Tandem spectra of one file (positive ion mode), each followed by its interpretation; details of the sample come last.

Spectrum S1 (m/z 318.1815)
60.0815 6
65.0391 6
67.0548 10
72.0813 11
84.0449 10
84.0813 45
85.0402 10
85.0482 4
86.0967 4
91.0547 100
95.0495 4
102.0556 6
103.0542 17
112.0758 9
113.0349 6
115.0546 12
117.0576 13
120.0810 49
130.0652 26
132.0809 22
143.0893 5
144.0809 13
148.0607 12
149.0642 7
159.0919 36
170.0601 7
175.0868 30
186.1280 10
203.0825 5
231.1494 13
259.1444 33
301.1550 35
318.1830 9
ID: Tentative composition C17H24N3O3+. The spectrum may be mixed. Retention 2.0 min. Collision energy 57.
Fragment ions: 60.0815 C3H10N+; 65.0391 C5H5+; 67.0548 C5H7+; 72.0813 C4H10N+; 84.0449 C4H6NO+; 84.0813 C5H10N+; 85.0402 C3H5N2O+; 86.0967 C5H12N+; 91.0547 C7H7+; 95.0495 C6H7O+; 102.0556 C4H8NO2+; 103.0542 C8H7+; 112.0758 C6H10NO+; 113.0349 C4H5N2O2+; 115.0546 C9H7+; 117.0576 C8H7N+•; 120.0810 C8H10N+; 130.0652 C9H8N+; 132.0809 C9H10N+; 144.0809 C10H10N+; 159.0919 C10H11N2+; 170.0601 C11H8NO+; 175.0868 C10H11N2O+; 186.1280 C13H16N+; 203.0825 C11H11N2O2+; 231.1494 C14H19N2O+ loss of C3H5NO2; 259.1444 C15H19N2O2+ loss of C2H5NO; 301.1550 C17H21N2O3+ loss of NH3; 318.1830 C17H24N3O3+ (precursor)
Ranked candidates for C17H23N3O3 [M+H]+: tryptophylisoleucine, CCC(C)C(NC(=O)C(N)Cc1c[nH]c2ccccc12)C(=O)O 0.19; CC(C)CC(NC(=O)C(N)Cc1c[nH]c2ccccc12)C(=O)O 0.11; other 0.70

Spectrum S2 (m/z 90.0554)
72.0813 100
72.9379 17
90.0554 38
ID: Tentative composition C3H8NO2+. Much of the strong signal is not assigned to this ion. Retention 2.0 min. Collision energy 57.

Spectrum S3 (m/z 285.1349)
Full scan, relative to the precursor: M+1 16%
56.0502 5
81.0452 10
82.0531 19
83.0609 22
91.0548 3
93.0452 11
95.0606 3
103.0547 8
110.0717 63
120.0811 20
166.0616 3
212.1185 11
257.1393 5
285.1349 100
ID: [M+H]+ of C15H16N4O2; a weak lead is CYCLO(-HIS-PHE), O=C1NC(Cc2cnc[nH]2)C(=O)NC1Cc1ccccc1 or something close to it. Class: Carboxylic acids and derivatives. Retention 2.1 min. Collision energy 57.
Fragment ions: 56.0502 C3H6N+; 81.0452 C4H5N2+; 83.0609 C4H7N2+; 91.0548 C7H7+; 93.0452 C5H5N2+; 95.0606 C5H7N2+; 103.0547 C8H7+; 110.0717 C5H8N3+; 120.0811 C8H10N+; 166.0616 C7H8N3O2+; 212.1185 C13H14N3+ loss of C2H3NO2; 285.1349 C15H17N4O2+ (precursor)
Ranked candidates: CYCLO(-HIS-PHE), O=C1NC(Cc2cnc[nH]2)C(=O)NC1Cc1ccccc1 as [M+H]+ 0.69; Phe-his, NC(Cc1ccccc1)C(=O)NC(Cc1cnc[nH]1)C(=O)O as [M+H-H2O]+ 0.09; other 0.22

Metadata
Mass spectrometer: Thermo Q Exactive HF hybrid Orbitrap
Preparation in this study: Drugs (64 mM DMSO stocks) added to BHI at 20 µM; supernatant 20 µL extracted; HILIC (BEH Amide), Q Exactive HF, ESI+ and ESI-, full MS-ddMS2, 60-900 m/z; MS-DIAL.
Run type: medium control
Medium: Brain Heart Infusion
Dose: 20 µM
Material: bacterial growth medium
Treatment: Vesamicolhydrochloride
Study: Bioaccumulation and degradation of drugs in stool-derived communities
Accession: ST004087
